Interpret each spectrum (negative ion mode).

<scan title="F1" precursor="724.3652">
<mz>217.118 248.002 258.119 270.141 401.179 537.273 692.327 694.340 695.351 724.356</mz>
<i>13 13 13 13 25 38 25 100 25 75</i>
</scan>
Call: Tentative formulas, best first: C35H54N3O13- (81% of fragment height). Elutes at 4.6 min.

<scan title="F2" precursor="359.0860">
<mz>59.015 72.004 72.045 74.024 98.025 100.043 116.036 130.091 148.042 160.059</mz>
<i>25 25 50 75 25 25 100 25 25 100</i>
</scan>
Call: Low-mass fragments fit 98.025 C4H4NO2-, 74.024 C2H4NO2-, 72.045 C3H6NO-, 59.015 C2H3O2-. Commonly read as 74.024 (glycinate), though other structures fit. Elutes at 4.6 min.

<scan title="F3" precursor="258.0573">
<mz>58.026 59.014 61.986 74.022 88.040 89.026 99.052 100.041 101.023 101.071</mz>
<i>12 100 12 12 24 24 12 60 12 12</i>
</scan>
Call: Tentative composition C8H15ClNO6-. What was isolated is the M+2 isotope of that ion. Elutes at 4.6 min.

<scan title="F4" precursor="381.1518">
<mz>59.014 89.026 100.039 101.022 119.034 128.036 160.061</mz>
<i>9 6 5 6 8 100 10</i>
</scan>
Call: Low-mass fragments fit 59.014 C2H3O2-. Elutes at 4.7 min.

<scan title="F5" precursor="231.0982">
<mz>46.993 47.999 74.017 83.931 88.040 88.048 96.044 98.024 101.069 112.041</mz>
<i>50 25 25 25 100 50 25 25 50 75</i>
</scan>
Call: Low-mass fragments fit 112.041 C5H6NO2-, 88.040 C3H6NO2-. Elutes at 4.6 min.

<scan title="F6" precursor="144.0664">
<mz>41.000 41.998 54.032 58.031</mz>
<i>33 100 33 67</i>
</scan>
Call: C6H10NO3-; most likely C6H11NO3 as [M-H]-. No structure assigned. Elutes at 4.6 min.

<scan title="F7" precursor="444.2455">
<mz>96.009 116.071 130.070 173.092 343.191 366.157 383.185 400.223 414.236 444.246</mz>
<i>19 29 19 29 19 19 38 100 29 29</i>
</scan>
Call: Precursor loses CH2O to 414.236. Low-mass fragments fit 116.071 C5H10NO2-. Elutes at 4.6 min.

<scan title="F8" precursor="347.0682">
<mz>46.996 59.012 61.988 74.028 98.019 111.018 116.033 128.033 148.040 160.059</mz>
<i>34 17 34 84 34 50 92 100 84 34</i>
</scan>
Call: Not annotated. Elutes at 4.6 min.

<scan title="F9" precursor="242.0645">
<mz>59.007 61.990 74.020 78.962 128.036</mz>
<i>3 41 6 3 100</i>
<assignment>"" "" "" "" "C5H6NO3-"</assignment>
</scan>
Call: Tentative composition C8H13NNaO6-. Another ion of the same compound would help confirm this. Elutes at 4.7 min.

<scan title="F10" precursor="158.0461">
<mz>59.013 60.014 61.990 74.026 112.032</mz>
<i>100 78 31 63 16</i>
<assignment>"C2H3O2- (C4H5NO2 lost)" "" "" "C2H4NO2- (C4H4O2 lost)" ""</assignment>
</scan>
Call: Tentative composition C6H8NO4-. Another ion of the same compound would help confirm this. Elutes at 4.7 min.

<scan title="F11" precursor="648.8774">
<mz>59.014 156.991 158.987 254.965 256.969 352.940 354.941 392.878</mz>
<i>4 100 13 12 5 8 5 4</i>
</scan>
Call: Reads as salt cluster ion (C11H13O18Na6K2-). Elutes at 4.8 min.

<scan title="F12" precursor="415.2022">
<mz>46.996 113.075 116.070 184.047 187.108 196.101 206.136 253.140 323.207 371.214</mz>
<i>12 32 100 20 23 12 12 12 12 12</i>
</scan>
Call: Precursor loses CO2 to 371.214. Elutes at 4.6 min.

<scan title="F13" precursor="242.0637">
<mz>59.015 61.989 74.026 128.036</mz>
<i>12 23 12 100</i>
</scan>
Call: Low-mass fragments fit 74.026 C2H4NO2-. Elutes at 4.7 min.

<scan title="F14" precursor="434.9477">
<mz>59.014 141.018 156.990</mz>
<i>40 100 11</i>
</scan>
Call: Reads as salt cluster ion (C8H15O12PNaK2-). Elutes at 4.8 min.

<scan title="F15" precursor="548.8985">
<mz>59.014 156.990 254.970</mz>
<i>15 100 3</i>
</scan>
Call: Reads as salt cluster ion (C6H8O14F6P2Na3-). Elutes at 4.8 min.

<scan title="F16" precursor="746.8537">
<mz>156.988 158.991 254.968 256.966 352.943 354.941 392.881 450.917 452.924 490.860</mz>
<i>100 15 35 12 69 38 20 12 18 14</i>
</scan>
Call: Reads as salt cluster ion (C11H16O22PNa6K2-). Elutes at 4.8 min.

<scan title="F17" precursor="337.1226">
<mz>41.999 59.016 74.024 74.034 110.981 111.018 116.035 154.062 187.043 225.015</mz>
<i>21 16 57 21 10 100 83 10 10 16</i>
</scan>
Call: Low-mass fragments fit 116.035 C4H6NO3-, 74.024 C2H4NO2-. Commonly read as 74.024 (glycinate), though other structures fit. The spectrum may be mixed. Elutes at 4.7 min.

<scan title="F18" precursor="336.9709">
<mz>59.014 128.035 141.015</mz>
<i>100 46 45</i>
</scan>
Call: Reads as salt cluster ion (C8H12O8NaK2-). This scan alone may not settle the call. Elutes at 4.8 min.

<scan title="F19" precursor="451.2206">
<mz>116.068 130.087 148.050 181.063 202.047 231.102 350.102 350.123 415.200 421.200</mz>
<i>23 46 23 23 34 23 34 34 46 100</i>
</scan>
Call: Precursor loses 2 H2O to 415.200. Elutes at 4.6 min.

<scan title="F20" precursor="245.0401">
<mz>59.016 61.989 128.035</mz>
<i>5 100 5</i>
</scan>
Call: Tentative formulas, best first: C8H9N2O7- (81% of fragment height). Elutes at 4.7 min.

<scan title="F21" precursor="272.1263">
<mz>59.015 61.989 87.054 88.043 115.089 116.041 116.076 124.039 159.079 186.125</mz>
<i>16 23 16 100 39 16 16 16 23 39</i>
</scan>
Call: Ion formula C11H18N3O5-; adduct and structure open. This scan alone may not settle the call. Elutes at 4.6 min.

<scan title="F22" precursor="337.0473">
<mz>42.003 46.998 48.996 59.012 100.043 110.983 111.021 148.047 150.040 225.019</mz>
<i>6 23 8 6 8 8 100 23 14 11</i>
<assignment>"" "" "" "" "" "" "" "" "C4H8NO5-" "C9H8NO4P-•"</assignment>
</scan>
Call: Tentative composition C10H14N2O9P-. This scan alone may not settle the call. Elutes at 4.6 min.

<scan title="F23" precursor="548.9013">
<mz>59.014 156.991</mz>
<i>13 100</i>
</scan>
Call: Reads as salt cluster ion (C6H8O14F6P2Na3-). Elutes at 4.8 min.

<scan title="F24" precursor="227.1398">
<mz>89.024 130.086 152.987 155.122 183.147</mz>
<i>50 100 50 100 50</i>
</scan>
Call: C11H19N2O3-; most likely C11H20N2O3 as [M-H]-. No structure assigned. Some main peaks are unassigned, so the spectrum may be mixed. Elutes at 4.6 min.

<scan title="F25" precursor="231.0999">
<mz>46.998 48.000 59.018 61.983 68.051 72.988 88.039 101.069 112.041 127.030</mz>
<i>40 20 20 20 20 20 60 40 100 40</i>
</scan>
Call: Low-mass fragments fit 112.041 C5H6NO2-, 68.051 C4H6N-. Elutes at 4.6 min.

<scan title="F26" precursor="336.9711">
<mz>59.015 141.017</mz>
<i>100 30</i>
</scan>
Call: Reads as salt cluster ion (C8H12O8NaK2-). Elutes at 4.8 min.

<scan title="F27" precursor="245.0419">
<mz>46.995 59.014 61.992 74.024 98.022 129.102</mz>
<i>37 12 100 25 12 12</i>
<assignment>"" "C2H3O2-" "" "" "" ""</assignment>
</scan>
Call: Tentative composition C6H14O8P-. Another ion of the same compound would help confirm this. Elutes at 4.6 min.

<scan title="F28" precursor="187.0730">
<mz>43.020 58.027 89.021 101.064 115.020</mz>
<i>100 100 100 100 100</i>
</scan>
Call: Tentative composition C7H11N2O4-. Some main peaks are unassigned, so the spectrum may be mixed. Elutes at 4.7 min.

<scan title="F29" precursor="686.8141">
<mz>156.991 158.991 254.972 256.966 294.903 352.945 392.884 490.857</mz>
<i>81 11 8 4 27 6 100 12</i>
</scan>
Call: Reads as inorganic or metal-containing ion. This scan alone may not settle the call. Elutes at 4.8 min.

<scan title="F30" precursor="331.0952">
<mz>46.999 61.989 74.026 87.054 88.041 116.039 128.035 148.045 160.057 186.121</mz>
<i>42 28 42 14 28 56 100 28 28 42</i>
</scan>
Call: Low-mass fragments fit 88.041 C3H6NO2-, 74.026 C2H4NO2-. Commonly read as 74.026 (glycinate), though other structures fit. Elutes at 4.6 min.

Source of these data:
Organism or sample type: Homo sapiens
Instrument: ABI Sciex 6600 TripleTOF
Strain: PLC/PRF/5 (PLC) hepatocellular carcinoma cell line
Genotype: wild type
Material: Cultured cells
Sample: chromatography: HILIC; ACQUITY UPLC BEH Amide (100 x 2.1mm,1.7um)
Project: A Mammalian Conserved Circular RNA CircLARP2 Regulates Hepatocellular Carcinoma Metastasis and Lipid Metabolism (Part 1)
